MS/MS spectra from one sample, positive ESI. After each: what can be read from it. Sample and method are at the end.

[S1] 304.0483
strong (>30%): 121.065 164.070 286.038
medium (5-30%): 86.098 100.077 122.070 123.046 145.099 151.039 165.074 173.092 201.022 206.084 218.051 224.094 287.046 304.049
Formula candidates: C11H14NO7S+ (60% of fragment height); C14H11ClN3O3+ (59% of fragment height). If right, neutral C11H13NO7S, [M+H]+. Assuming C11H14NO7S+: peaks explained: 286.038 C11H12NO6S+, 201.022 C8H9O4S+, 164.070 C9H10NO2+, 151.039 C8H7O3+, 121.065 C8H9O+. Losses from the precursor: H2O to 286.038. RT = 1.1 min

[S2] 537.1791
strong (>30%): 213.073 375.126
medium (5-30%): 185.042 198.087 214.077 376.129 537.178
Best ion formula, uncertain: C20H34NaO15+. (p = 0.61). RT = 1.3 min.
Fragment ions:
185.042 C6H10NaO5+
213.073 C8H14NaO5+
375.126 C14H24NaO10+
537.178 C20H34NaO15+ precursor

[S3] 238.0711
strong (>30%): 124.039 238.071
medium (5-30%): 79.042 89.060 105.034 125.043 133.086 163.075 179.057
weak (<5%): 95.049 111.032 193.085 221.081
Best ion formula, uncertain: C11H12NO5+. (p = 0.86). RT = 1.3 min.
Fragment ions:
79.042 C5H5N+•
95.049 C6H7O+
105.034 C7H5O+
124.039 C6H6NO2+
163.075 C10H11O2+ (CHNO3 lost)
238.071 C11H12NO5+ precursor

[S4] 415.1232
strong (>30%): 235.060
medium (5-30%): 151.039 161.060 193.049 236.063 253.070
Best ion formula, uncertain: C18H23O11+. (p = 0.80). RT = 1.7 min.
Fragment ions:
151.039 C8H7O3+
161.060 C10H9O2+
193.049 C10H9O4+
235.060 C12H11O5+
253.070 C12H13O6+

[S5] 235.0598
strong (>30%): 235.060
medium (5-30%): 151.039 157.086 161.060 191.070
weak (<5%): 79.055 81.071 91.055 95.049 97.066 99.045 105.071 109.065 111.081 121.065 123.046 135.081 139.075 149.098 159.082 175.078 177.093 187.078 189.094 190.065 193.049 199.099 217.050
Losses from the precursor: H2O to 217.050, C2H2O to 193.049, CO2 to 191.070, C2H2O3 to 161.060. Fragments with one fitting formula: 157.086 C8H13O3+, 121.065 C8H9O+, 111.081 C7H11O+, 109.065 C7H9O+, 95.049 C6H7O+, 91.055 C7H7+. Commonly read as 91.055 (benzyl or tropylium), though other structures fit. RT = 1.7 min

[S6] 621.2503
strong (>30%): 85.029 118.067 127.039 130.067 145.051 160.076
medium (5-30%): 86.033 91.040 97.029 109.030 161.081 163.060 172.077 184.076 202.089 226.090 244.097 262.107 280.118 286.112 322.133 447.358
Best ion formula, uncertain: C26H41N2O15+. This ion alone may not settle the call. (p = 0.84). RT = 1.7 min.
Fragment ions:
85.029 C4H5O2+
91.040 C3H7O3+
97.029 C5H5O2+
127.039 C6H7O3+
160.076 C10H10NO+
163.060 C6H11O5+
184.076 C12H10NO+
244.097 C14H14NO3+
262.107 C14H16NO4+
280.118 C14H18NO5+

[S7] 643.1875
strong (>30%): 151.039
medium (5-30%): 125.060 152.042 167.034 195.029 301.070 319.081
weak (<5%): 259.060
Best ion formula, uncertain: C28H35O17+. (p = 0.80). RT = 1.7 min.
Fragment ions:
125.060 C7H9O2+
151.039 C8H7O3+
167.034 C8H7O4+
195.029 C9H7O5+
259.060 C14H11O5+
301.070 C16H13O6+
319.081 C16H15O7+
Structure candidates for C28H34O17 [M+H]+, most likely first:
Brartemicin, Cc1cc(O)cc(O)c1C(=O)OCC1OC(OC2OC(COC(=O)c3c(C)cc(O)cc3O)C(O)C(O)C2O)C(O)C(O)C1O (0.24)
COc1ccc(C(=O)OCC2OC(OC3OC(COC(=O)c4ccc(OC)cc4O)C(O)C(O)C3O)C(O)C(O)C2O)c(O)c1 (0.04)
something else (0.72)

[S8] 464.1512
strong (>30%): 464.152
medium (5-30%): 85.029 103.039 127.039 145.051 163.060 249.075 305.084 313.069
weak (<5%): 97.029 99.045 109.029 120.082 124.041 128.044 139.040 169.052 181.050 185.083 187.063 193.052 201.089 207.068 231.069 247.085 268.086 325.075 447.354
Ion C20H27NNaO10+, likely [M+Na]+ of C20H27NO10; structure open. This ion alone may not settle the call. (p = 0.79). RT = 1.8 min.
Fragment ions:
85.029 C4H5O2+
97.029 C5H5O2+
103.039 C4H7O3+
109.029 C6H5O2+
127.039 C6H7O3+
163.060 C6H11O5+
169.052 C11H7NO+•
181.050 C9H9O4+
185.083 C12H11NO+•
201.089 C11H14NaO2+
207.068 C14H9NO+•
231.069 C16H9NO+•
247.085 C13H13NO4+•
249.075 C13H13O5+
305.084 C10H18NaO9+
313.069 C15H14NaO6+
464.152 C20H27NNaO10+ precursor

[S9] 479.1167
strong (>30%): 299.055
medium (5-30%): 300.058 461.107
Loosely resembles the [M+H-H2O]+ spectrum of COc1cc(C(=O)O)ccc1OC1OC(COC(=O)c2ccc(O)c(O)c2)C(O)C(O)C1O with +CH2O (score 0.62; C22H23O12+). Losses from the precursor: H2O to 461.107, C6H12O6 to 299.055. RT = 2.1 min

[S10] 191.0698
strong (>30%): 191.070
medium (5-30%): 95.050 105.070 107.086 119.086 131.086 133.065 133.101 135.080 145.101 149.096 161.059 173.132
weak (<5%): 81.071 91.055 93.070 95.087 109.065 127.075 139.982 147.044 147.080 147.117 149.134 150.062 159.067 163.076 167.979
Ion formula C11H11O3+; adduct and structure open. (p = 0.96). RT = 2.1 min.
Fragment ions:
91.055 C7H7+
93.070 C7H9+ (C4H2O3 lost)
95.050 C6H7O+ (C5H4O2 lost)
105.070 C8H9+ (C3H2O3 lost)
107.086 C8H11+ (C3O3 lost)
109.065 C7H9O+ (C4H2O2 lost)
119.086 C9H11+ (C2O3 lost)
133.065 C9H9O+ (C2H2O2 lost)
147.044 C9H7O2+ (C2H4O lost)
147.080 C10H11O+ (CO2 lost)
161.059 C10H9O2+ (CH2O lost)
163.076 C10H11O2+ (CO lost)
191.070 C11H11O3+ precursor

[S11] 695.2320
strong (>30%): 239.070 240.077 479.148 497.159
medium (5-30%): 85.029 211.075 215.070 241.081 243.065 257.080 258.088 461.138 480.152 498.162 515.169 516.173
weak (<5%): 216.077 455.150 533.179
Losses from the precursor: C6H12O6 to 515.169. Fragments with one fitting formula: 85.029 C4H5O2+. RT = 2.2 min

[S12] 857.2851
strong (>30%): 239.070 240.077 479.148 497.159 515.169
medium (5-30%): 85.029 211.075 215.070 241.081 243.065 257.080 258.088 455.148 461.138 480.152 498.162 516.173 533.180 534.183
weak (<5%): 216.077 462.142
Best ion formula, uncertain: C42H49O19+. (p = 0.66). RT = 2.2 min.
Fragment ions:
85.029 C4H5O2+
211.075 C14H11O2+
215.070 C13H11O3+
239.070 C15H11O3+
243.065 C14H11O4+
257.080 C15H13O4+
455.148 C28H23O6+
461.138 C30H21O5+
479.148 C30H23O6+
497.159 C30H25O7+
515.169 C30H27O8+
533.180 C30H29O9+

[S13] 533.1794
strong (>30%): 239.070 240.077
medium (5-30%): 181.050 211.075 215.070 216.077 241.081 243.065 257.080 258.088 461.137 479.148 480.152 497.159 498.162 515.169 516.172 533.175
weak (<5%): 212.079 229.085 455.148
Best ion formula, uncertain: C30H29O9+. This ion alone may not settle the call. (p = 0.73). RT = 2.2 min.
Fragment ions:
181.050 C9H9O4+
211.075 C14H11O2+
215.070 C13H11O3+
229.085 C14H13O3+
239.070 C15H11O3+
243.065 C14H11O4+
257.080 C15H13O4+
258.088 C15H14O4+•
455.148 C28H23O6+ (C2H6O3 lost)
479.148 C30H23O6+ (3 H2O lost)
497.159 C30H25O7+ (2 H2O lost)
515.169 C30H27O8+ (H2O lost)
533.175 C30H29O9+ precursor

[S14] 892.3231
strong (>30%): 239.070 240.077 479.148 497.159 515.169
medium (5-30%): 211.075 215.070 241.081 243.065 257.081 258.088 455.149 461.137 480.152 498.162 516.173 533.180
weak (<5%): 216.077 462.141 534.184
Best ion formula, uncertain: C42H54NO20+. (p = 0.83). RT = 2.2 min.
Fragment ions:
211.075 C14H11O2+
215.070 C13H11O3+
239.070 C15H11O3+
243.065 C14H11O4+
257.081 C15H13O4+
258.088 C15H14O4+•
455.149 C28H23O6+
479.148 C30H23O6+
515.169 C30H27O8+
533.180 C30H29O9+

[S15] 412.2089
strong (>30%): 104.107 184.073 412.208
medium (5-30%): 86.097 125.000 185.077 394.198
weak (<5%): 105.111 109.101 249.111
Tentatively the lipid LPC 9:1;O (C17H34NO8P, [M+H]+). (p = 0.73). RT = 2.3 min.
Fragment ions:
86.097 C5H12N+
104.107 C5H14NO+
109.101 C8H13+
125.000 C2H6O4P+
184.073 C5H15NO4P+
394.198 C17H33NO7P+ (H2O lost)
412.208 C17H35NO8P+ precursor

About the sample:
Listed for the study as a whole: Homo sapiens, environmental samples
Instrument: Orbitrap (Q-Exactive)
Study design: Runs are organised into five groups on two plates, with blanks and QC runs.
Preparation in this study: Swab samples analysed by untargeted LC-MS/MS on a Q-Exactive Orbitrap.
Material: swab
Accession: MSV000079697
